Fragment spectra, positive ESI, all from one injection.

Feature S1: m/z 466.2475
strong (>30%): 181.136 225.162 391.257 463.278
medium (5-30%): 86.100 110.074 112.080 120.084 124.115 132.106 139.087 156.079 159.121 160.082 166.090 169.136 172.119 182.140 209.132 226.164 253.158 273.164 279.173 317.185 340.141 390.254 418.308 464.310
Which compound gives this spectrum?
Low-mass fragments fit 169.136 C9H17N2O+. No formula scored well. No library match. Eluted at 292 s.

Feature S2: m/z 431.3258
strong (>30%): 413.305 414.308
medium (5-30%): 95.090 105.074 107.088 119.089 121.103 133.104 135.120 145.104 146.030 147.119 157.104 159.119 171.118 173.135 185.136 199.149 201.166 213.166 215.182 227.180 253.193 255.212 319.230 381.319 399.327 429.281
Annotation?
Low-mass fragments fit 171.118 C13H15+, 121.103 C9H13+. No formula scored well. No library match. Eluted at 295 s.

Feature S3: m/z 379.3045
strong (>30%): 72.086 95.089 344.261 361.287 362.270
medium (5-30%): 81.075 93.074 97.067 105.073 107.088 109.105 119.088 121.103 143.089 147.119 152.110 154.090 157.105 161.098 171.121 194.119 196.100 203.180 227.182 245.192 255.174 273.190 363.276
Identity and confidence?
Low-mass fragments fit 147.119 C11H15+, 121.103 C9H13+. No formula scored well. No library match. Eluted at 297 s.

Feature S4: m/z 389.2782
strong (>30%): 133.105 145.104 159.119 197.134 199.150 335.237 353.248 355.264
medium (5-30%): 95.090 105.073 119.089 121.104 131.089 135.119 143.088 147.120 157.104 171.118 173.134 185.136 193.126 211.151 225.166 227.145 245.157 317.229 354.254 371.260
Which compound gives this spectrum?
Low-mass fragments fit 173.134 C13H17+, 171.118 C13H15+. No formula scored well. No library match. Eluted at 306 s.

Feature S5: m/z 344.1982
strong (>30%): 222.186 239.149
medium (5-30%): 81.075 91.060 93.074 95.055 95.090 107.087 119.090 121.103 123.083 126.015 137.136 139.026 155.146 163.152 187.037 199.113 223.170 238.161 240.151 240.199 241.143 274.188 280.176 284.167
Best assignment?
Low-mass fragments fit 155.146 C10H19O+, 121.103 C9H13+, 107.087 C8H11+. No formula scored well. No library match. Eluted at 316 s.

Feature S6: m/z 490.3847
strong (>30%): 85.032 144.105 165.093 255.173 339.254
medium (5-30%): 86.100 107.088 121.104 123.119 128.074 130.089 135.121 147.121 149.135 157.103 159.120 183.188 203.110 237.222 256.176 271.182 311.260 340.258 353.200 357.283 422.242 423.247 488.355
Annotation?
Low-mass fragments fit 157.103 C12H13+, 149.135 C11H17+, 130.089 C6H12NO2+. No formula scored well. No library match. Eluted at 320 s.

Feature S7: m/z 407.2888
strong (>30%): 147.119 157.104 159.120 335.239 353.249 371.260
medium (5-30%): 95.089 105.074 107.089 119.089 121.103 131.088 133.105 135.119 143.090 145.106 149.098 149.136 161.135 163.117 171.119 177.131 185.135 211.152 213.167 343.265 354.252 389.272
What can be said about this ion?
Low-mass fragments fit 135.119 C10H15+, 121.103 C9H13+. No formula scored well. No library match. Eluted at 321 s.

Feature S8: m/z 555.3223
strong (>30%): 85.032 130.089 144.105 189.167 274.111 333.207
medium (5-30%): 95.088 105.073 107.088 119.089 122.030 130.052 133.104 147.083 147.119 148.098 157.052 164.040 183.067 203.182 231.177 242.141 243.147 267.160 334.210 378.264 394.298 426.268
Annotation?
No formula scored well. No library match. Eluted at 325 s.

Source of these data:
Source: Mus musculus
Mass spectrometer: impact
Study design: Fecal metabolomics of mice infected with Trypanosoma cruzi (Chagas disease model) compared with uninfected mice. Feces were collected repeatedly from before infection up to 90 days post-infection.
Sample metadata: latitude and longitude as deposited: 32.84 N, 117.26 W; health: Chagas disease (infected); time: day 3 post-infection; treatment: Trypanosoma cruzi infection (CL+Luc); extract: 50% methanol; material: feces; infection phase: post; method: LC-MS C18 positive ESI, maXis Impact
Tags: Chagas, fecal, Trypanosoma cruzi
